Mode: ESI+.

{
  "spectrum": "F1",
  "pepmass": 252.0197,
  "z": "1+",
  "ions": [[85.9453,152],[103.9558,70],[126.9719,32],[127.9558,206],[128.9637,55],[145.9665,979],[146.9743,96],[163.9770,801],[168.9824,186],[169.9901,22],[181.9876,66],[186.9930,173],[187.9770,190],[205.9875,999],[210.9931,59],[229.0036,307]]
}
Reads as inorganic or metal-containing ion. RT = 7.0 min Energy setting: 35.

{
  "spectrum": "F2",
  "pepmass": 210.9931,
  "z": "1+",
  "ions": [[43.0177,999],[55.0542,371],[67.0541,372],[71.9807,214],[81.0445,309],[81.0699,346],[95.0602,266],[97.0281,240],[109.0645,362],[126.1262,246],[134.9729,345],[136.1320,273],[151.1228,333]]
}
Formula: undetermined. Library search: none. RT = 7.0 min Energy setting: 35.

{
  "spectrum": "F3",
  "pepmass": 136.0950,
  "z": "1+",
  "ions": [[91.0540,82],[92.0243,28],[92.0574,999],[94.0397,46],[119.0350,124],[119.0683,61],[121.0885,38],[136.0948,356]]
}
Formula: undetermined. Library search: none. The spectrum may be mixed. RT = 7.0 min Energy setting: 35.

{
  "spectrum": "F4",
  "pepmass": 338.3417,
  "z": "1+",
  "ions": [[55.0541,553,"C4H7+"],[57.0333,93,"C3H5O+"],[57.0697,821,"C4H9+"],[67.0541,162,"C5H7+"],[69.0697,999,"C5H9+"],[71.0853,455,"C5H11+"],[79.0541,102,"C6H7+"],[81.0697,435,"C6H9+"],[83.0853,810,"C6H11+"],[85.1010,150,"C6H13+"],[86.0598,161,"C4H8NO+"],[93.0697,270,"C7H9+"],[95.0854,604,"C7H11+"],[97.0646,315,"C6H9O+"],[97.1010,768,"C7H13+"],[100.0756,305,"C5H10NO+"],[101.0594,89],[107.0853,285,"C8H11+"],[109.1009,249,"C8H13+"],[111.0802,203,"C7H11O+"],[111.1167,252,"C8H15+"],[114.0911,280,"C6H12NO+"],[121.1010,302,"C9H13+"],[123.1167,187,"C9H15+"],[125.0960,113,"C8H13O+"],[128.1069,163,"C7H14NO+"],[135.1167,323,"C10H15+"],[139.1120,80,"C9H15O+ (loss of C13H29N)"],[142.1224,133,"C8H16NO+ (loss of C14H28)"],[149.1324,284,"C11H17+ (loss of C11H27NO)"],[156.1379,79,"C9H18NO+ (loss of C13H26)"],[163.1476,160,"C12H19+ (loss of C10H25NO)"],[183.0837,78],[303.3046,143,"C22H39+ (loss of H2O + NH3)"],[321.3148,297,"C22H41O+ (loss of NH3)"],[338.3415,843,"C22H44NO+ precursor"]]
}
Likely formula C22H43NO ([M+H]+, ion C22H44NO+). RT = 7.0 min Energy setting: 35.

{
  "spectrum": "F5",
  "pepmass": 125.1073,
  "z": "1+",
  "ions": [[41.0385,113,"C3H5+ (loss of C4H8N2)"],[43.0177,280],[43.0289,358],[44.0494,80,"C2H6N+ (loss of C5H7N)"],[54.0336,105,"C3H4N+ (loss of C4H9N)"],[56.0493,999,"C3H6N+ (loss of C4H7N)"],[58.0649,126,"C3H8N+ (loss of C4H5N)"],[65.0384,245,"C5H5+ (loss of C2H8N2)"],[67.0541,108,"C5H7+ (loss of C2H6N2)"],[68.0493,387,"C4H6N+ (loss of C3H7N)"],[70.0286,214],[70.0651,188,"C4H8N+ (loss of C3H5N)"],[80.0856,84],[81.0444,97,"C4H5N2+ (loss of C3H8)"],[82.0649,229,"C5H8N+ (loss of C2H5N)"],[84.0682,89],[85.0506,145],[85.0758,679,"C4H9N2+ (loss of C3H4)"],[86.0597,330],[92.0493,89],[97.0758,177,"C5H9N2+ (loss of C2H4)"],[98.0599,160],[99.0915,78,"C5H11N2+ (loss of C2H2)"],[109.0760,99,"C6H9N2+ (loss of CH4)"],[110.0598,574],[110.0711,180],[121.8652,77]]
}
The ion is C7H13N2+. A better scan would help confirm this. RT = 7.1 min Energy setting: 35.

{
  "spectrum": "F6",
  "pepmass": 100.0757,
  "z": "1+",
  "ions": [[41.9976,75,"CNO+ (loss of C4H10)"],[42.0337,483,"C2H4N+ (loss of C3H6O)"],[43.0177,498,"C2H3O+ (loss of C3H7N)"],[44.0494,149,"C2H6N+ (loss of C3H4O)"],[55.0541,267,"C4H7+ (loss of CH3NO)"],[58.0650,384,"C3H8N+ (loss of C2H2O)"],[59.0602,999],[68.9945,93],[72.0804,147,"C4H10N+ (loss of CO)"],[80.1126,93],[82.0651,132,"C5H8N+ (loss of H2O)"],[83.0854,188],[100.0754,683,"C5H10NO+ precursor"]]
}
Likely formula C5H9NO ([M+H]+, ion C5H10NO+). RT = 7.1 min Energy setting: 35.
Candidates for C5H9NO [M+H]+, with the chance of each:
  0.10 4-methyliminobutan-2-one, CN=CCC(C)=O
  0.10 4-iminopentan-2-one, CC(=N)CC(C)=O
  0.80 none of these

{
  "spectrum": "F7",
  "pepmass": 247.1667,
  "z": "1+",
  "ions": [[83.0602,23],[107.0601,26],[124.0867,999,"C6H10N3+ (loss of C6H9N3)"],[136.0615,155,"C5H6N5+ (loss of C7H13N)"],[148.0868,35]]
}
Best ion formula, uncertain: C12H19N6+. RT = 7.1 min Energy setting: 35.

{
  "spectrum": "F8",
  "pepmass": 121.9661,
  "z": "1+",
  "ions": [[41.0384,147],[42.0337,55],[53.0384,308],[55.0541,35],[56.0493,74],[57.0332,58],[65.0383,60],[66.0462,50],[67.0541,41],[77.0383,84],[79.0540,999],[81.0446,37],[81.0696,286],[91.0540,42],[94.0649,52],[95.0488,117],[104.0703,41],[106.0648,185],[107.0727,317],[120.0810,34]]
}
Formula: undetermined. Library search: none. The spectrum may be mixed. RT = 7.1 min Energy setting: 35.

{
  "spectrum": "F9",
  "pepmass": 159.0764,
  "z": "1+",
  "ions": [[42.0337,31],[58.0649,81,"C3H8N+ (loss of C3H3NO3)"],[59.0683,34],[62.9288,21],[69.0445,36],[81.0445,45,"C4H5N2+ (loss of C2H6O3)"],[82.0524,705],[83.0602,47,"C4H7N2+ (loss of C2H4O3)"],[95.0602,999,"C5H7N2+ (loss of CH2O2 + H2O)"],[98.0473,28],[111.0550,883,"C5H7N2O+ (loss of CH4O2)"],[123.0551,72,"C6H7N2O+ (loss of 2 H2O)"],[141.0656,133,"C6H9N2O2+ (loss of H2O)"],[159.0761,164,"C6H11N2O3+ precursor"]]
}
Tentatively 1-(1H-imidazol-4-yl)propane-1,2,3-triol, OCC(O)C(O)c1c[nH]cn1 (C6H10N2O3, [M+H]+). RT = 7.1 min Energy setting: 35.
Candidates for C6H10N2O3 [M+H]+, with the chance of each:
  0.67 1-(1H-imidazol-4-yl)propane-1,2,3-triol, OCC(O)C(O)c1c[nH]cn1
  0.03 1-(1H-imidazol-2-yl)propane-1,2,3-triol, OCC(O)C(O)c1ncc[nH]1
  0.30 none of these

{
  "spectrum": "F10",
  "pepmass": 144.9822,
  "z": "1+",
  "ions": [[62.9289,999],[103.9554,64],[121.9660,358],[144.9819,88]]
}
Reads as inorganic or metal-containing ion. RT = 7.1 min Energy setting: 35.

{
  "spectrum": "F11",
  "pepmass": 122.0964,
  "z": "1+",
  "ions": [[41.0385,23,"C3H5+ (loss of C5H7N)"],[42.0337,8,"C2H4N+ (loss of C6H8)"],[53.0384,43,"C4H5+ (loss of C4H7N)"],[55.0540,5],[56.0493,11,"C3H6N+ (loss of C5H6)"],[57.0333,7],[65.0385,7,"C5H5+ (loss of C3H7N)"],[66.0462,8],[77.0384,12,"C6H5+ (loss of C2H7N)"],[79.0541,169,"C6H7+ (loss of C2H5N)"],[81.0446,5],[81.0697,45,"C6H9+ (loss of C2H3N)"],[94.0649,8,"C6H8N+ (loss of C2H4)"],[95.0490,23],[106.0649,29,"C7H8N+ (loss of CH4)"],[107.0727,49,"C7H9N+•"],[122.0962,999,"C8H12N+ precursor"]]
}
Tentatively 2,4,6-Trimethylpyridine, Cc1cc(C)nc(C)c1 (C8H11N, [M+H]+). RT = 7.1 min Energy setting: 35.
Candidates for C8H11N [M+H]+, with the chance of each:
  0.51 2,4,6-Trimethylpyridine, Cc1cc(C)nc(C)c1
  0.06 2,3,6-trimethylpyridine, Cc1ccc(C)c(C)n1
  0.43 none of these

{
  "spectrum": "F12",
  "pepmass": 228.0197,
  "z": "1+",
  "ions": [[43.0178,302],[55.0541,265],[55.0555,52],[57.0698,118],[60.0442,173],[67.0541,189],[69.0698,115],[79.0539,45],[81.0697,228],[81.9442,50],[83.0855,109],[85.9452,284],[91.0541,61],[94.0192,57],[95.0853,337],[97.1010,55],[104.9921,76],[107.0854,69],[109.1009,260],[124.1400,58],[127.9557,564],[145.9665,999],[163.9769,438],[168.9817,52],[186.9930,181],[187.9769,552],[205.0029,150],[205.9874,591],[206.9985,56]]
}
Formula: undetermined. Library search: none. RT = 7.1 min Energy setting: 35.

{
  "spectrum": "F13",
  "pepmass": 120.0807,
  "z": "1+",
  "ions": [[41.0385,26,"C3H5+ (loss of C5H5N)"],[42.0337,40,"C2H4N+ (loss of C6H6)"],[45.0335,8],[51.0228,56,"C4H3+ (loss of C4H7N)"],[53.0384,37,"C4H5+ (loss of C4H5N)"],[54.0337,10],[58.0650,18],[60.0442,45],[65.0384,199,"C5H5+ (loss of C3H5N)"],[67.0540,50,"C5H7+ (loss of C3H3N)"],[77.0384,155,"C6H5+ (loss of C2H5N)"],[78.0464,15],[79.0540,46,"C6H7+ (loss of C2H3N)"],[80.0493,68,"C5H6N+ (loss of C3H4)"],[85.0103,8],[86.0964,15],[87.0994,8],[88.1029,8],[91.0540,81,"C7H7+ (loss of CH3N)"],[92.0493,120,"C6H6N+ (loss of C2H4)"],[93.0571,17],[93.0697,46,"C7H9+ (loss of HCN)"],[95.0489,329],[96.0441,27],[96.8813,8],[102.0912,9],[103.0540,38,"C8H7+ (loss of NH3)"],[104.0492,44,"C7H6N+ (loss of CH4)"],[105.0446,56],[105.0571,42,"C7H7N+•"],[110.0598,107],[118.0650,28],[120.0805,999,"C8H10N+ precursor"]]
}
The ion is C8H10N+. RT = 7.1 min Energy setting: 35.

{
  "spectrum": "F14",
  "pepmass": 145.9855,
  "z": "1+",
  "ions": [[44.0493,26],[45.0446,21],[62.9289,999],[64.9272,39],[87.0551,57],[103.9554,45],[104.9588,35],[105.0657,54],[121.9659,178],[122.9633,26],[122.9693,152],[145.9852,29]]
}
Reads as inorganic or metal-containing ion. RT = 7.1 min Energy setting: 35.

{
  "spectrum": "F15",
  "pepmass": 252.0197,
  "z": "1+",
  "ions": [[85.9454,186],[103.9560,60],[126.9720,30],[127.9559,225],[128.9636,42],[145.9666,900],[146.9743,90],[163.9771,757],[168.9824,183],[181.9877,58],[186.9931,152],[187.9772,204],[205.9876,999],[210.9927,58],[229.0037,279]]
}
Reads as inorganic or metal-containing ion. RT = 7.1 min Energy setting: 35.

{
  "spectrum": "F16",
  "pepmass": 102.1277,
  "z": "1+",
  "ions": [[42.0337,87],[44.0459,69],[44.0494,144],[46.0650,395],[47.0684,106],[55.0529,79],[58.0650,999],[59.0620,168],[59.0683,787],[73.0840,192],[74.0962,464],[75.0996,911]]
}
Likely Triethylamine, CCN(CC)CC (C6H15N, [M+H]+). Much of the strong signal is not assigned to this ion. RT = 7.1 min Energy setting: 35.

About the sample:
Species: Homo sapiens
Instrument: Thermo Orbitrap Fusion Lumos Tribrid
Health: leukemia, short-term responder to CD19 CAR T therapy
Material: CAR-T cells
Treatment: untreated control
Method: HILIC positive mode
This injection: outcome: Short term responders
Dataset: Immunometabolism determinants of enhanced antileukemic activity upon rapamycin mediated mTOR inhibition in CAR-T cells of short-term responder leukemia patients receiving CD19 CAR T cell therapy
